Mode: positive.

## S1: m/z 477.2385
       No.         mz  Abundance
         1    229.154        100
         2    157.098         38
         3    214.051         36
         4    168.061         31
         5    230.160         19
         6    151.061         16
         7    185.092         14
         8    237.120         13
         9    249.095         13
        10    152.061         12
Likely formula C20H36N4O7S ([M+H]+, ion C20H37N4O7S+). A better scan would help confirm this. Retention time: 117 s.
Ranked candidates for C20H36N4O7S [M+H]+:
  0.07 CCC(C)C(NC(=O)C1CCCN1C(=O)C(CCS(C)=O)NC(=O)C(N)C(C)O)C(=O)O (in silico)
  0.03 CC(C)CC(NC(=O)C1CCCN1C(=O)C(CCS(C)=O)NC(=O)C(N)C(C)O)C(=O)O (in silico)
  0.90 other
Peak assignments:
  157.098 C7H13N2O2+
  168.061 C3H10N3O5+
  185.092 C8H13N2O3+
  229.154 C11H21N2O3+
  237.120 C7H17N4O5+

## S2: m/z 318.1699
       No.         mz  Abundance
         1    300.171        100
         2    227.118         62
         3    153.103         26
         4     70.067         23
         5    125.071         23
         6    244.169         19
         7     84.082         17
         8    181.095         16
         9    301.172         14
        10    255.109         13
Tentative composition C18H24NO4+. A better scan would help confirm this. Much of the strong signal is not assigned to this ion. Retention time: 118 s.

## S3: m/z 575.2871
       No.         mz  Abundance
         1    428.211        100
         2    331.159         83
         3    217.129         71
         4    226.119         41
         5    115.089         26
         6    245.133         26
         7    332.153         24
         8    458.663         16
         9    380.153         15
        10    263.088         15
Tentative composition C27H39N6O8+. A better scan would help confirm this. Retention time: 119 s.
Ranked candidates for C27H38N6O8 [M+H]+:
  0.25 NC(=O)CCC(NC(=O)C1CCCN1C(=O)C1CCCN1C(=O)C(N)Cc1ccccc1)C(=O)NC(CO)C(=O)O
  0.75 other
Peak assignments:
  217.129 C8H17N4O3+
  226.119 C10H16N3O3+

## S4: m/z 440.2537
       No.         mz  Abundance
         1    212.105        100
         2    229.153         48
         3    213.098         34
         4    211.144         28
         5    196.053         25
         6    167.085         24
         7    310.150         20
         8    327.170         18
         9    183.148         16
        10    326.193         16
Likely formula C20H33N5O6 ([M+H]+, ion C20H34N5O6+). A better scan would help confirm this. Retention time: 119 s.
Ranked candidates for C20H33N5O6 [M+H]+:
  0.05 CCC(C)C(N)C(=O)N1CCCC1C(=O)NC(CC(N)=O)C(=O)N1CCCC1C(=O)O (in silico)
  0.05 CC(C)CC(N)C(=O)N1CCCC1C(=O)NC(CC(N)=O)C(=O)N1CCCC1C(=O)O (in silico)
  0.90 other
Peak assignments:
  167.085 C13H11+
  183.148 C10H19N2O+
  211.144 C11H19N2O2+
  213.098 C8H13N4O3+
  229.153 C11H21N2O3+
  310.150 C13H20N5O4+
  326.193 C17H28NO5+

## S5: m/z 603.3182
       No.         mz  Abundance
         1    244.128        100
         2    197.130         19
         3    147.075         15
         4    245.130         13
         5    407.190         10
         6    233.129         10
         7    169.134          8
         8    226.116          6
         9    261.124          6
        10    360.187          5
Tentative composition C29H43N6O8+. A better scan would help confirm this. Retention time: 121 s.
Ranked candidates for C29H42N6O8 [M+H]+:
  0.23 CC(C)C(N)C(=O)N1CCCC1C(=O)NC(Cc1ccc(O)cc1)C(=O)N1CCCC1C(=O)NC(CCC(N)=O)C(=O)O
  0.77 other
Peak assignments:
  147.075 C5H11N2O3+
  169.134 C9H17N2O+
  233.129 C13H17N2O2+
  261.124 C14H17N2O3+
  360.187 C14H26N5O6+

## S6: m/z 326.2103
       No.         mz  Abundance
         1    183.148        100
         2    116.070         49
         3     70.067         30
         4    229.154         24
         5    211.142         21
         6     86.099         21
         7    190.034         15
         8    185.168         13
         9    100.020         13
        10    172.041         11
Tentative composition C16H28N3O4+. A better scan would help confirm this. Retention time: 123 s.
Ranked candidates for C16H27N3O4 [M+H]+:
  0.13 Ile-Pro-Pro, CCC(C)C(N)C(=O)N1CCCC1C(=O)N1CCCC1C(=O)O
  0.12 Leu-Pro-Pro, CC(C)CC(N)C(=O)N1CCCC1C(=O)N1CCCC1C(=O)O
  0.05 Pro-Ile-Pro, CCC(C)C(NC(=O)C1CCCN1)C(=O)N1CCCC1C(=O)O
  0.03 Pro-Leu-Pro, CC(C)CC(NC(=O)C1CCCN1)C(=O)N1CCCC1C(=O)O
  0.67 other
Peak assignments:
  70.067 C4H8N+
  116.070 C5H10NO2+
  172.041 C10H6NO2+
  183.148 C10H19N2O+
  211.142 C11H19N2O2+
  229.154 C11H21N2O3+ (loss of C5H7NO)

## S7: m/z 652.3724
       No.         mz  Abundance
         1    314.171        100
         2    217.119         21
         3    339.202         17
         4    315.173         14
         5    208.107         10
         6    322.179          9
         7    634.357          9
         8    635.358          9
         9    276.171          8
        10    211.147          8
Likely formula C30H49N7O9 ([M+H]+, ion C30H50N7O9+). Retention time: 123 s.
Ranked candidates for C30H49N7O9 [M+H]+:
  0.13 CC(C)CC(NC(=O)C1CCCN1C(=O)C(N)CCC(N)=O)C(=O)N1CCCC1C(=O)N1CCCC1C(=O)NC(C(=O)O)C(C)O (in silico)
  0.87 other
Peak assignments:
  208.107 C10H14N3O2+
  211.147 C16H19+
  634.357 C30H48N7O8+ (loss of H2O)

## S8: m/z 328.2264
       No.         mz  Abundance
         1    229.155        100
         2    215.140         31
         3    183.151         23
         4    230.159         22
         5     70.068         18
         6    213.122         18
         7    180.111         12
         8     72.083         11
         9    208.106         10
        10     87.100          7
Tentatively Ile-Pro-Val, CCC(C)C(N)C(=O)N1CCCC1C(=O)NC(C(=O)O)C(C)C or a related isomer (C16H29N3O4, [M+H]+). Retention time: 127 s.
Ranked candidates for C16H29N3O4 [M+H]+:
  0.30 Diprotin B, CC(C)CC(NC(=O)C1CCCN1C(=O)C(N)C(C)C)C(=O)O
  0.30 CCC(C)C(NC(=O)C1CCCN1C(=O)C(N)C(C)C)C(=O)O
  0.06 Ile-Pro-Val, CCC(C)C(N)C(=O)N1CCCC1C(=O)NC(C(=O)O)C(C)C
  0.34 other
Peak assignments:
  183.151 C10H19N2O+
  213.122 C10H17N2O3+
  215.140 C10H19N2O3+
  229.155 C11H21N2O3+ (loss of C5H9NO)

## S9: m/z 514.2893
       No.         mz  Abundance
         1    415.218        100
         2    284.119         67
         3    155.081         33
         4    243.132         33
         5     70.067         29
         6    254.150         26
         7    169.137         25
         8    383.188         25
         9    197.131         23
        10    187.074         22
Likely formula C23H39N5O8 ([M+H]+, ion C23H40N5O8+). A better scan would help confirm this. Retention time: 129 s.
Peak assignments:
  70.067 C4H8N+
  155.081 C7H11N2O2+
  197.131 C15H17+
  254.150 C12H20N3O3+
  284.119 C7H18N5O7+
  383.188 C17H27N4O6+
  415.218 C18H31N4O7+ (loss of C5H9NO)

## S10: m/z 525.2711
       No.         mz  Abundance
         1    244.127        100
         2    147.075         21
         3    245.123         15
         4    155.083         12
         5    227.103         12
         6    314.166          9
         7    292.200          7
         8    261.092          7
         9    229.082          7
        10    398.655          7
Likely formula C23H36N6O8 ([M+H]+, ion C23H37N6O8+). A better scan would help confirm this. Retention time: 131 s.
Peak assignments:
  155.083 C7H11N2O2+

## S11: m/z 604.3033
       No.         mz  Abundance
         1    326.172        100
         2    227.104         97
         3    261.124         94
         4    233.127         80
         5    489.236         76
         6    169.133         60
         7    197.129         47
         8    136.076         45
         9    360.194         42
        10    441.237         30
Likely beta-casochemotide-1, CC(C)C(NC(=O)C1CCCN1C(=O)C(N)Cc1ccc(O)cc1)C(=O)NC(CCC(=O)O)C(=O)N1CCCC1C(=O)O or a close isomer (C29H41N5O9, [M+H]+). Likely class: Polypeptides. Retention time: 133 s.
Ranked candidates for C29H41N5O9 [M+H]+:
  0.73 beta-casochemotide-1, CC(C)C(NC(=O)C1CCCN1C(=O)C(N)Cc1ccc(O)cc1)C(=O)NC(CCC(=O)O)C(=O)N1CCCC1C(=O)O
  0.27 other
Peak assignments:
  136.076 C8H10NO+
  169.133 C9H17N2O+
  197.129 C10H17N2O2+
  227.104 C10H15N2O4+
  233.127 C13H17N2O2+
  261.124 C14H17N2O3+
  489.236 C24H33N4O7+

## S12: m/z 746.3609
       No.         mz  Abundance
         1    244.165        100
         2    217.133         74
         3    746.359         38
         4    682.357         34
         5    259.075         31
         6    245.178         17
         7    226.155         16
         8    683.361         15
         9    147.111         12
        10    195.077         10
Likely formula C35H51N7O9S ([M+H]+, ion C35H52N7O9S+). Retention time: 135 s.
Ranked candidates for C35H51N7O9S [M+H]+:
  0.22 CS(=O)CCC(NC(=O)C1CCC(=O)N1)C(=O)N1CCCC1C(=O)NC(Cc1ccccc1)C(=O)N1CCCC1C(=O)NC(CCCCN)C(=O)O (in silico)
  0.78 other
Peak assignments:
  195.077 C9H11N2O3+
  217.133 C13H17N2O+
  226.155 C11H20N3O2+
  244.165 C11H22N3O3+
  746.359 C35H52N7O9S+ (precursor)

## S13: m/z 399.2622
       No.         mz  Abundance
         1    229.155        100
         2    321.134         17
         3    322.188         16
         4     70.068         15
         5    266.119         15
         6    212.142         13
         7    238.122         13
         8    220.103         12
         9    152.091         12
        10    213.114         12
Likely formula C19H34N4O5 ([M+H]+, ion C19H35N4O5+). A better scan would help confirm this. Retention time: 135 s.
Ranked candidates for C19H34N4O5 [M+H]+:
  0.11 CCC(C)C(NC(=O)C1CCCN1C(=O)C(NC(=O)C(C)N)C(C)C)C(=O)O
  0.03 CCC(C)C(NC(=O)C1CCCN1C(=O)C(NC(=O)CN)C(C)CC)C(=O)O (in silico)
  0.86 other
Peak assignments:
  152.091 C5H14NO4+
  229.155 C11H21N2O3+
  238.122 C16H16NO+

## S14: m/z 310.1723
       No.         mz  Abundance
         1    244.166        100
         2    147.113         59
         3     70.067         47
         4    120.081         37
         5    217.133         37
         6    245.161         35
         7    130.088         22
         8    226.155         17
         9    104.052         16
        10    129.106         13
Tentative composition C19H21FN3+. A better scan would help confirm this. Much of the strong signal is not assigned to this ion. Retention time: 137 s.

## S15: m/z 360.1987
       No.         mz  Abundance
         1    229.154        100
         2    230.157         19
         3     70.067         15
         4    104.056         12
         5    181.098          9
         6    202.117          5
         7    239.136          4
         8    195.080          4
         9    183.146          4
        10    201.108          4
Tentative composition C16H30N3O4S+. A better scan would help confirm this. Retention time: 137 s.
Ranked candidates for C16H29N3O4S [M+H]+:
  0.21 Met-Pro-Ile, CCC(C)C(NC(=O)C1CCCN1C(=O)C(N)CCSC)C(=O)O
  0.04 Met-Pro-Leu, CSCCC(N)C(=O)N1CCCC1C(=O)NC(CC(C)C)C(=O)O
  0.75 other
Peak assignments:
  70.067 C4H8N+
  181.098 C9H13N2O2+
  202.117 C8H16N3O3+
  229.154 C11H21N2O3+

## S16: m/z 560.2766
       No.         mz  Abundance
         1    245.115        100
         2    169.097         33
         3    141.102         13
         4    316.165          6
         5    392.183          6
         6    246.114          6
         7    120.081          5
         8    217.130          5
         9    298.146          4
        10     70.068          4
Likely CC(N)C(=O)N1CCCC1C(=O)NC(Cc1ccccc1)C(=O)N1CCCC1C(=O)NC(CCC(=O)O)C(=O)O or a close isomer (C27H37N5O8, [M+H]+). Likely class: Polypeptides. Retention time: 137 s.
Ranked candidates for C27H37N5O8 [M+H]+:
  0.77 CC(N)C(=O)N1CCCC1C(=O)NC(Cc1ccccc1)C(=O)N1CCCC1C(=O)NC(CCC(=O)O)C(=O)O
  0.23 other
Peak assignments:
  120.081 C8H10N+
  141.102 C7H13N2O+
  169.097 C8H13N2O2+
  217.130 C8H17N4O3+
  246.114 C14H16NO3+
  316.165 C17H22N3O3+

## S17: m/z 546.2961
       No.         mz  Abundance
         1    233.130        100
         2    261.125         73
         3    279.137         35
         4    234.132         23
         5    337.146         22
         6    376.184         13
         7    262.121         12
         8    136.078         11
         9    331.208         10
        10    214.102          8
Tentatively CC(N)C(=O)NC(C(=O)N1CCCC1C(=O)NC(Cc1ccc(O)cc1)C(=O)N1CCCC1C(=O)O)C(C)C or a related isomer (C27H39N5O7, [M+H]+). Likely class: Polypeptides. A better scan would help confirm this. Retention time: 139 s.
Ranked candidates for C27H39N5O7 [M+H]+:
  0.53 CC(N)C(=O)NC(C(=O)N1CCCC1C(=O)NC(Cc1ccc(O)cc1)C(=O)N1CCCC1C(=O)O)C(C)C
  0.47 other
Peak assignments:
  214.102 C5H16N3O6+
  279.137 C19H19O2+

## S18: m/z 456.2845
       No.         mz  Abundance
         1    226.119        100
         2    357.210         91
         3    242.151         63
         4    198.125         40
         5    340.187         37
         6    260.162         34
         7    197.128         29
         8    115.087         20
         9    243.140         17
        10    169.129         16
Tentative composition C21H38N5O6+. A better scan would help confirm this. Retention time: 140 s.
Ranked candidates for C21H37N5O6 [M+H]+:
  0.09 CC(C)CC(NC(=O)C(CCC(N)=O)NC(=O)C1CCCN1C(=O)C(N)C(C)C)C(=O)O (in silico)
  0.03 CCC(C)C(NC(=O)C(CCC(N)=O)NC(=O)C1CCCN1C(=O)C(N)C(C)C)C(=O)O (in silico)
  0.88 other
Peak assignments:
  115.087 C5H11N2O+
  197.128 C10H17N2O2+
  226.119 C10H16N3O3+
  242.151 C11H20N3O3+
  243.140 C16H19O2+
  340.187 C16H26N3O5+
  357.210 C16H29N4O5+ (loss of C5H9NO)

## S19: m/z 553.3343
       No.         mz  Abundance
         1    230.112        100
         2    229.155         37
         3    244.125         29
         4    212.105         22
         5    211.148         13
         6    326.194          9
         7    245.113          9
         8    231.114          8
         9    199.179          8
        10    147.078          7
Likely formula C26H44N6O7 ([M+H]+, ion C26H45N6O7+). A better scan would help confirm this. Retention time: 140 s.
Ranked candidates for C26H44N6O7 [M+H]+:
  0.30 CC(C)CC(N)C(=O)N1CCCC1C(=O)NC(C(=O)N1CCCC1C(=O)NC(CCC(N)=O)C(=O)O)C(C)C
  0.06 CCC(C)C(N)C(=O)N1CCCC1C(=O)NC(C(=O)N1CCCC1C(=O)NC(CCC(N)=O)C(=O)O)C(C)C (in silico)
  0.64 other
Peak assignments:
  147.078 C5H11N2O3+
  211.148 C16H19+
  229.155 C11H21N2O3+
  244.125 C5H18N5O6+

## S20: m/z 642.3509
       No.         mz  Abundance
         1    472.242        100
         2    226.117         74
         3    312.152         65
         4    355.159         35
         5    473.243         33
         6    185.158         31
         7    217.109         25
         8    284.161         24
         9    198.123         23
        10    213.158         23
Tentative composition C28H48N7O10+. A better scan would help confirm this. Retention time: 141 s.
Peak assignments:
  198.123 C9H16N3O2+
  226.117 C10H16N3O3+

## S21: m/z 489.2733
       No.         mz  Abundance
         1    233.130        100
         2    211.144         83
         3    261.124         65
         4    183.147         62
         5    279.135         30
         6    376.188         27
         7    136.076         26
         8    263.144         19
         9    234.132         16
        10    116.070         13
Tentative composition C25H37N4O6+. A better scan would help confirm this. Retention time: 144 s.
Ranked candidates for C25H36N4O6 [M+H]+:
  0.21 CC(C)CC(N)C(=O)N1CCCC1C(=O)NC(Cc1ccc(O)cc1)C(=O)N1CCCC1C(=O)O
  0.03 CCC(C)C(N)C(=O)N1CCCC1C(=O)NC(Cc1ccc(O)cc1)C(=O)N1CCCC1C(=O)O (in silico)
  0.76 other
Peak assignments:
  116.070 C5H10NO2+
  136.076 C8H10NO+
  183.147 C10H19N2O+
  211.144 C11H19N2O2+
  233.130 C13H17N2O2+
  261.124 C14H17N2O3+
  263.144 C19H19O+

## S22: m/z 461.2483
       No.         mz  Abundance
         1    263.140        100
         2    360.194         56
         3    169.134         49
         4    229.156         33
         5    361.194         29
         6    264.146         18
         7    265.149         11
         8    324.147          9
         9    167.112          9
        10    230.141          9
Tentative composition C20H37N4O6S+. A better scan would help confirm this. Retention time: 144 s.
Ranked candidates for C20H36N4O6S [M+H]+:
  0.07 CCC(C)C(NC(=O)C1CCCN1C(=O)C(CCSC)NC(=O)C(N)C(C)O)C(=O)O (in silico)
  0.03 CSCCC(NC(=O)C(N)C(C)O)C(=O)N1CCCC1C(=O)NC(CC(C)C)C(=O)O (in silico)
  0.90 other
Peak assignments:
  167.112 C4H15N4O3+
  169.134 C9H17N2O+
  229.156 C11H21N2O3+
  361.194 C15H29N4O4S+

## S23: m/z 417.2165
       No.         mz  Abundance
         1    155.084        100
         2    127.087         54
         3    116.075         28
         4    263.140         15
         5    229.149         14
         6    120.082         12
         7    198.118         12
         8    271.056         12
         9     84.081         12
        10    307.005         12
Likely formula C21H28N4O5 ([M+H]+, ion C21H29N4O5+). A better scan would help confirm this. Retention time: 146 s.
Ranked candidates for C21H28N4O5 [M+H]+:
  0.12 NCC(=O)N1CCCC1C(=O)NC(Cc1ccccc1)C(=O)N1CCCC1C(=O)O (in silico)
  0.88 other
Peak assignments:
  84.081 C5H10N+
  120.082 C8H10N+
  127.087 C6H11N2O+
  155.084 C12H11+
  263.140 C14H19N2O3+

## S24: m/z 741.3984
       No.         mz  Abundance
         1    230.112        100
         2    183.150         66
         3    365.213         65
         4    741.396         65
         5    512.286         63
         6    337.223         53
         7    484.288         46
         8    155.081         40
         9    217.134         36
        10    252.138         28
Tentative composition C36H53N8O9+. A better scan would help confirm this. Retention time: 152 s.
Ranked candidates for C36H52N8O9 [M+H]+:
  0.36 CCC(C)C(NC(=O)C1CCCN1C(=O)CNC(=O)C1CCCN1C(=O)C(N)Cc1ccccc1)C(=O)N1CCCC1C(=O)NC(CC(N)=O)C(=O)O
  0.64 other
Peak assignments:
  155.081 C7H11N2O2+
  183.150 C10H19N2O+
  217.134 C13H17N2O+
  252.138 C17H18NO+
  741.396 C36H53N8O9+ (precursor)

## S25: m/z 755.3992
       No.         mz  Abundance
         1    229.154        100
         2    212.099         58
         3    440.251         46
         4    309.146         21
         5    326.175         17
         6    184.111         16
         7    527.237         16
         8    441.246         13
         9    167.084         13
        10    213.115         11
Likely formula C33H54N8O12 ([M+H]+, ion C33H55N8O12+). A better scan would help confirm this. Retention time: 154 s.
Peak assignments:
  167.084 C13H11+
  184.111 C13H14N+

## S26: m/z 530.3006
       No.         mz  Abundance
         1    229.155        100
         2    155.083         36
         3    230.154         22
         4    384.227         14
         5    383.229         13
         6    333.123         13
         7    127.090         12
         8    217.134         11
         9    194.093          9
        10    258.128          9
Tentatively CCC(C)C(NC(=O)C1CCCN1C(=O)CNC(=O)C1CCCN1C(=O)C(N)Cc1ccccc1)C(=O)O or a related isomer (C27H39N5O6, [M+H]+). A better scan would help confirm this. Retention time: 154 s.
Ranked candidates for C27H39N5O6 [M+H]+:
  0.33 CCC(C)C(NC(=O)C1CCCN1C(=O)CNC(=O)C1CCCN1C(=O)C(N)Cc1ccccc1)C(=O)O
  0.07 CC(C)CC(NC(=O)C1CCCN1C(=O)CNC(=O)C1CCCN1C(=O)C(N)Cc1ccccc1)C(=O)O (in silico)
  0.03 CCC(C)C(NC(=O)C1CCCN1C(=O)C(Cc1ccccc1)NC(=O)C1CCCN1C(=O)CN)C(=O)O
  0.57 other
Peak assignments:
  155.083 C7H11N2O2+
  194.093 C9H12N3O2+
  217.134 C13H17N2O+
  229.155 C11H21N2O3+
  230.154 C15H20NO+
  258.128 C19H16N+
  333.123 C15H17N4O5+

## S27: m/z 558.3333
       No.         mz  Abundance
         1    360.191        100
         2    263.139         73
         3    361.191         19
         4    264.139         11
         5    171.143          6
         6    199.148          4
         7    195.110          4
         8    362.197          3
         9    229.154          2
Likely formula C29H43N5O6 ([M+H]+, ion C29H44N5O6+). A better scan would help confirm this. Retention time: 159 s.
Peak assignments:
  199.148 C15H19+
  263.139 C14H19N2O3+
  264.139 C18H18NO+

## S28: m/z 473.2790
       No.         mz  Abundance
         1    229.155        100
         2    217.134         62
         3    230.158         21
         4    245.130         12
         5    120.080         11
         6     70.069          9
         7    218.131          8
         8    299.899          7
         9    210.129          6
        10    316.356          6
Likely formula C25H36N4O5 ([M+H]+, ion C25H37N4O5+). Likely class: Polypeptides. A better scan would help confirm this. Retention time: 164 s.
Ranked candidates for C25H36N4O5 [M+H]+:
  0.15 CCC(C)C(NC(=O)C1CCCN1C(=O)C(Cc1ccccc1)NC(=O)C1CCCN1)C(=O)O (in silico)
  0.03 CC(C)CC(NC(=O)C1CCCN1C(=O)C(Cc1ccccc1)NC(=O)C1CCCN1)C(=O)O (in silico)
  0.82 other
Peak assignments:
  120.080 C8H10N+
  210.129 C15H16N+
  217.134 C13H17N2O+
  229.155 C11H21N2O3+

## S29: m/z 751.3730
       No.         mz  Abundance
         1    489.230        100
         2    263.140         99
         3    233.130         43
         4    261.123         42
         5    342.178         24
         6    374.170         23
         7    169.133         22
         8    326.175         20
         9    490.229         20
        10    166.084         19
Tentatively CC(C)C(NC(=O)C1CCCN1C(=O)C(N)Cc1ccc(O)cc1)C(=O)NC(CCC(=O)O)C(=O)N1CCCC1C(=O)NC(Cc1ccccc1)C(=O)O or a related isomer (C38H50N6O10, [M+H]+). A better scan would help confirm this. Retention time: 164 s.
Ranked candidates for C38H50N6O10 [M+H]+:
  0.57 CC(C)C(NC(=O)C1CCCN1C(=O)C(N)Cc1ccc(O)cc1)C(=O)NC(CCC(=O)O)C(=O)N1CCCC1C(=O)NC(Cc1ccccc1)C(=O)O
  0.43 other
Peak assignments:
  169.133 C9H17N2O+
  261.123 C14H17N2O3+

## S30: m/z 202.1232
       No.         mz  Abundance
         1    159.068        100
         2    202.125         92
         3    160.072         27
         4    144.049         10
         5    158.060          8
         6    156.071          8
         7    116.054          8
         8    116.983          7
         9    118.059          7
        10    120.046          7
[M+H]+ of C13H15NO; best candidate, uncertain: 2-butyl-1H-quinolin-4-one, CCCCc1cc(=O)c2ccccc2[nH]1. A better scan would help confirm this. Retention time: 167 s.
Ranked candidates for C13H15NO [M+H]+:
  0.51 2-butyl-1H-quinolin-4-one, CCCCc1cc(=O)c2ccccc2[nH]1
  0.05 2-(2-methylpropyl)-1H-quinolin-4-one, CC(C)Cc1cc(=O)c2ccccc2[nH]1
  0.03 3-butyl-1H-quinolin-4-one, CCCCc1c[nH]c2ccccc2c1=O
  0.41 other
Peak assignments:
  158.060 C10H8NO+ (loss of C3H8)

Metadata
Organism or sample type: Pseudomonas aeruginosa
Instrument: microTOF LC
Run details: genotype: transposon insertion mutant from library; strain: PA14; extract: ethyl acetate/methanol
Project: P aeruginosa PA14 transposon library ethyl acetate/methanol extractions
